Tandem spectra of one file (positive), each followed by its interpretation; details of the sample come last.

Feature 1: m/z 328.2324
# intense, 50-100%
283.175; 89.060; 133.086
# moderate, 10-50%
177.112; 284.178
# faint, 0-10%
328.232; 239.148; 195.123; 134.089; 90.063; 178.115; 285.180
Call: Tentatively CCOCCOCCOCCOCCOCCOCCO (C14H30O7, [M+NH4]+). Likely class: Organooxygen compounds. RT 88 s.
Peaks: 89.060 C4H9O2+; 177.112 C8H17O4+ (loss of C6H17NO3); 195.123 C8H19O5+ (loss of C6H15NO2); 239.148 C10H23O6+ (loss of C4H11NO); 283.175 C12H27O7+ (loss of C2H7N); 328.232 precursor
Possible structures for C14H30O7 [M+NH4]+ (probability): CCOCCOCCOCCOCCOCCOCCO (0.62); none of these (0.38)

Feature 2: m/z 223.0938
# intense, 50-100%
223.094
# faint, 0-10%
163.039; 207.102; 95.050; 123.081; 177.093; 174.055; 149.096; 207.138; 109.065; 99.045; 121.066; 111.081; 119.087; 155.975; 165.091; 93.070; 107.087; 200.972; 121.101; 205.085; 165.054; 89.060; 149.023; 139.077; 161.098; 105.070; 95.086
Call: Best ion formula, uncertain: C10H16NaO4+. This scan alone may not settle the call. RT 87 s.

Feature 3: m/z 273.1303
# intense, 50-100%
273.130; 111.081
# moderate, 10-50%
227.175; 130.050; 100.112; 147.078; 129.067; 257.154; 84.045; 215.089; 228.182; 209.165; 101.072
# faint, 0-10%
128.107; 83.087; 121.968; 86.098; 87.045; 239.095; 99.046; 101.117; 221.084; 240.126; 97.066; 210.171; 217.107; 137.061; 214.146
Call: Best ion formula, uncertain: C9H17N6O4+. RT 81 s.
Peaks: 84.045 C4H6NO+ (loss of C5H11N5O3); 100.112 C6H14N+ (loss of C3H3N5O4); 130.050 C5H8NO3+ (loss of C4H9N5O); 147.078 C8H9N3+•; 215.089 C6H11N6O3+ (loss of C3H6O); 273.130 precursor
Possible structures for C9H16N6O4 [M+H]+ (probability): [N-]=[N+]=NCCC(N)C(=O)NC(CCC(N)=O)C(=O)O (in silico) (0.11); none of these (0.89)

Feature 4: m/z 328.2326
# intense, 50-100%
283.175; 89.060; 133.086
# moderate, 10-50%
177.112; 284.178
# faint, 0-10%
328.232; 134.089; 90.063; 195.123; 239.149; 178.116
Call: Tentatively CCOCCOCCOCCOCCOCCOCCO (C14H30O7, [M+NH4]+). Likely class: Organooxygen compounds. RT 94 s.
Peaks: 89.060 C4H9O2+; 177.112 C8H17O4+ (loss of C6H17NO3); 195.123 C8H19O5+ (loss of C6H15NO2); 283.175 C12H27O7+ (loss of C2H7N); 328.232 precursor
Possible structures for C14H30O7 [M+NH4]+ (probability): CCOCCOCCOCCOCCOCCOCCO (0.62); none of these (0.38)

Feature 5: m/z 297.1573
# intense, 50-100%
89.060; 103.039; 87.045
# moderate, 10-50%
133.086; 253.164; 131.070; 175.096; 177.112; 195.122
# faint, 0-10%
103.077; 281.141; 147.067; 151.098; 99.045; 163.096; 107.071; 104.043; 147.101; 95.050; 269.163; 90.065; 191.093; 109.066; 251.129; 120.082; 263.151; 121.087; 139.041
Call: Likely magnesium adduct ion: MgC17H23NO2+. RT 94 s.

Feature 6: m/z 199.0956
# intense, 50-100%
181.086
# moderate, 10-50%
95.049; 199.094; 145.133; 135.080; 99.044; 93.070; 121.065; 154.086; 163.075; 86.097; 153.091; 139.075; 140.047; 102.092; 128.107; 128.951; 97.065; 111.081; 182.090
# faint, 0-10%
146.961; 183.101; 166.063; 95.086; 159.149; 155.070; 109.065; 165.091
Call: Precursor loses H2O to 181.086, 2 H2O to 163.075, CH2O2 to 153.091, CH2O2 + H2O to 135.080. By mass alone: 121.065 C8H9O+, 111.081 C7H11O+, 109.065 C7H9O+, 99.044 C5H7O2+, 97.065 C6H9O+, 95.086 C7H11+, 95.049 C6H7O+, 93.070 C7H9+. RT 83 s.

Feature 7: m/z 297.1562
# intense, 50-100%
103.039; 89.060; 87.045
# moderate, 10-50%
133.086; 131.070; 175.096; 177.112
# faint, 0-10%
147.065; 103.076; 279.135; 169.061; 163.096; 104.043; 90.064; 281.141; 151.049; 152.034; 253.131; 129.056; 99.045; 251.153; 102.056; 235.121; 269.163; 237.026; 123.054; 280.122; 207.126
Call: Likely magnesium adduct ion: MgC17H23NO2+. RT 83 s.

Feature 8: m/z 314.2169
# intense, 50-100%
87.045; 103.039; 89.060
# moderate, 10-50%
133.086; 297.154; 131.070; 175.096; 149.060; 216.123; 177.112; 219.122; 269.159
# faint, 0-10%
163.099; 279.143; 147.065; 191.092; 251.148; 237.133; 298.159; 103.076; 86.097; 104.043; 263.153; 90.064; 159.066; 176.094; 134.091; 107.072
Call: Best ion formula, uncertain: C13H32NO7+. RT 85 s.
Peaks: 87.045 C4H7O2+; 89.060 C4H9O2+; 103.039 C4H7O3+; 103.076 C5H11O2+; 131.070 C6H11O3+ (loss of C7H21NO4); 147.065 C6H11O4+ (loss of C7H21NO3); 149.060 C9H9O2+ (loss of C4H23NO5); 159.066 C7H11O4+ (loss of C6H21NO3); 216.123 C10H18NO4+ (loss of C3H14O3); 219.122 C10H19O5+ (loss of C3H13NO2); 237.133 C10H21O6+ (loss of C3H11NO); 251.148 C11H23O6+ (loss of C2H9NO); 269.159 C11H25O7+ (loss of C2H7N)

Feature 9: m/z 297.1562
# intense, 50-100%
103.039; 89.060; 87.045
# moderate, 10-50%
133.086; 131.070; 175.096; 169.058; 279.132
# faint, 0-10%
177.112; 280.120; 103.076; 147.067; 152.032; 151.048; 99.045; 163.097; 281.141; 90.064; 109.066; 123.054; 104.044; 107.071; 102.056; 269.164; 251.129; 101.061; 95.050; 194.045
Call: Likely magnesium adduct ion: MgC17H23NO2+. RT 88 s.

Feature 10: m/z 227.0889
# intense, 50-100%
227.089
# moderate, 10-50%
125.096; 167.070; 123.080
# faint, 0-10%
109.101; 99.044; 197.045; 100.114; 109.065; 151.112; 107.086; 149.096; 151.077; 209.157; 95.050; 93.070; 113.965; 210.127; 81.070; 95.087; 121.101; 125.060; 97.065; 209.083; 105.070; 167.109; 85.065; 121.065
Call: By mass alone: 125.096 C8H13O+, 99.044 C5H7O2+, 97.065 C6H9O+, 85.065 C5H9O+, 81.070 C6H9+. RT 96 s.

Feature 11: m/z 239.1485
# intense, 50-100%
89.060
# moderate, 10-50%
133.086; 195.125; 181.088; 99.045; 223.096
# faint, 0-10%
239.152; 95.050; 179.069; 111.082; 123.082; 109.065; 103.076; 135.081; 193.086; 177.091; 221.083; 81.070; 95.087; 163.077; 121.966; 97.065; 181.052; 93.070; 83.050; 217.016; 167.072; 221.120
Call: Tentatively pentaethylene glycol, OCCOCCOCCOCCOCCO (C10H22O6, [M+H]+). RT 89 s.
Peaks: 81.070 C6H9+ (loss of C4H14O6); 83.050 C5H7O+ (loss of C5H16O5); 89.060 C4H9O2+ (loss of C6H14O4); 93.070 C7H9+ (loss of C3H14O6); 95.050 C6H7O+ (loss of C4H16O5); 97.065 C6H9O+ (loss of C4H14O5); 103.076 C5H11O2+ (loss of C5H12O4); 109.065 C7H9O+ (loss of C3H14O5); 135.081 C9H11O+ (loss of CH12O5)
Possible structures for C10H22O6 [M+H]+ (probability): pentaethylene glycol, OCCOCCOCCOCCOCCO (0.52); none of these (0.48)

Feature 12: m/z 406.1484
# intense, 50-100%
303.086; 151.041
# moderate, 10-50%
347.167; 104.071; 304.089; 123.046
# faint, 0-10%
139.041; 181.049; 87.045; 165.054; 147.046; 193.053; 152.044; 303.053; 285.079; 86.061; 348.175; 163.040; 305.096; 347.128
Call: Likely formula C20H23NO8 ([M+H]+, ion C20H24NO8+). Likely class: Flavonoids. This scan alone may not settle the call. RT 90 s.
Peaks: 104.071 C4H10NO2+; 165.054 C9H9O3+; 181.049 C9H9O4+; 303.086 C16H15O6+ (loss of C4H9NO2)
Possible structures for C20H23NO8 [M+H]+ (probability): O=C(O)CCCNCc1c(O)cc(O)c2c1OC(c1ccc(O)c(O)c1)C(O)C2 (in silico) (0.18); none of these (0.82)

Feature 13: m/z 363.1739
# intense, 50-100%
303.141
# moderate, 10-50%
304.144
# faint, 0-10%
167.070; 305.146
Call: Tentative formulas, best first: C19H27N2O3S+, score 0.15. RT 83 s.

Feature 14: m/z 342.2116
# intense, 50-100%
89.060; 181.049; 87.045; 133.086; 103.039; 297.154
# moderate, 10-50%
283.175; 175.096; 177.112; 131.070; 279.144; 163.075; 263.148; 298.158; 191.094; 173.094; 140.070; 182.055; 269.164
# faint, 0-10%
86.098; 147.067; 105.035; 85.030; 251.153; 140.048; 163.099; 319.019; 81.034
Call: Best ion formula, uncertain: C14H32NO8+. RT 87 s.
Peaks: 81.034 C5H5O+; 87.045 C4H7O2+; 89.060 C4H9O2+; 103.039 C4H7O3+; 131.070 C6H11O3+; 163.075 C10H11O2+ (loss of C4H21NO6); 175.096 C8H15O4+ (loss of C6H17NO4); 177.112 C8H17O4+ (loss of C6H15NO4); 181.049 C9H9O4+ (loss of C5H23NO4); 263.148 C12H23O6+ (loss of C2H9NO2); 279.144 C12H23O7+ (loss of C2H9NO); 283.175 C12H27O7+ (loss of C2H5NO); 297.154 C12H25O8+ (loss of C2H7N)

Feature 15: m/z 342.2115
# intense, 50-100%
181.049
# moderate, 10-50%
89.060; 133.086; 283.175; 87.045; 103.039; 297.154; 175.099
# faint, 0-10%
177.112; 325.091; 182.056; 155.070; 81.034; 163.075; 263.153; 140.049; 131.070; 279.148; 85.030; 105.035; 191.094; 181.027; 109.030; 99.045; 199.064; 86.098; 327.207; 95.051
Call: Best ion formula, uncertain: C14H32NO8+. RT 93 s.
Peaks: 81.034 C5H5O+; 87.045 C4H7O2+; 89.060 C4H9O2+; 103.039 C4H7O3+; 131.070 C6H11O3+; 155.070 C8H11O3+ (loss of C6H21NO5); 163.075 C10H11O2+ (loss of C4H21NO6); 175.099 C11H13NO+•; 177.112 C8H17O4+ (loss of C6H15NO4); 181.049 C9H9O4+ (loss of C5H23NO4); 283.175 C12H27O7+ (loss of C2H5NO); 297.154 C12H25O8+ (loss of C2H7N)

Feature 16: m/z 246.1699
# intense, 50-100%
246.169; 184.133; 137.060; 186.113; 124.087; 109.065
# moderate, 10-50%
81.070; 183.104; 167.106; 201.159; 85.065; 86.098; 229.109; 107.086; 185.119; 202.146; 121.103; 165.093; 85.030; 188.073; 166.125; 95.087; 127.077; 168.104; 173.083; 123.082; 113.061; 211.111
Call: Best ion formula, uncertain: C12H24NO4+. RT 82 s.

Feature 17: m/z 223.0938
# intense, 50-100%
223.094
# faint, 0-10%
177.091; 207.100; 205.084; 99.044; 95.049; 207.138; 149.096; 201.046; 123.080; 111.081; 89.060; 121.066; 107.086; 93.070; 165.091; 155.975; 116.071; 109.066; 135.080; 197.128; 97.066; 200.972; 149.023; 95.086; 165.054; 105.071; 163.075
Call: Best ion formula, uncertain: C10H16NaO4+. RT 93 s.

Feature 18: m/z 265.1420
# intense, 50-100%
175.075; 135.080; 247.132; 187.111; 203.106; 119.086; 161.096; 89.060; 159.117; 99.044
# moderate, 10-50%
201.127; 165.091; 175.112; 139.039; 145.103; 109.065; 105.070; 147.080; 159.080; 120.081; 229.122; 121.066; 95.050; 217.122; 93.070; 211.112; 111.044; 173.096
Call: Precursor loses H2O to 247.132, 2 H2O to 229.122, 3 H2O to 211.112, CH2O2 + H2O to 201.127. By mass alone: 159.117 C12H15+, 139.039 C7H7O3+, 135.080 C9H11O+, 120.081 C8H10N+, 119.086 C9H11+, 111.044 C6H7O2+, 109.065 C7H9O+, 105.070 C8H9+, 99.044 C5H7O2+, 95.050 C6H7O+, 93.070 C7H9+, 89.060 C4H9O2+. Often a marker: 120.081 (phenylalanine immonium), 89.060 (polyethylene glycol unit); isomers are possible. RT 95 s.

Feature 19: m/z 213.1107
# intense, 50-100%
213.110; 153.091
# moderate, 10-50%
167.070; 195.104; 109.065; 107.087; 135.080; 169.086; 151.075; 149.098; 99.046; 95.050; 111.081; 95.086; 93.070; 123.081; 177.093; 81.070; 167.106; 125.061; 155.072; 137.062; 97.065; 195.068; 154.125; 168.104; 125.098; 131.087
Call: Precursor loses CH2O2 to 167.106, C2H6O to 167.070, C2H4O2 to 153.091. By mass alone: 135.080 C9H11O+, 123.081 C8H11O+, 111.081 C7H11O+, 109.065 C7H9O+, 97.065 C6H9O+, 95.086 C7H11+, 95.050 C6H7O+, 93.070 C7H9+, 81.070 C6H9+. RT 91 s.

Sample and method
Source given for the study: environmental samples
Mass spectrometer: Q Exactive
Run details: setting: roommates apartment; material: surface swab; extract: 50% ethanol swab
Dataset: MS Human Habitat Group 4
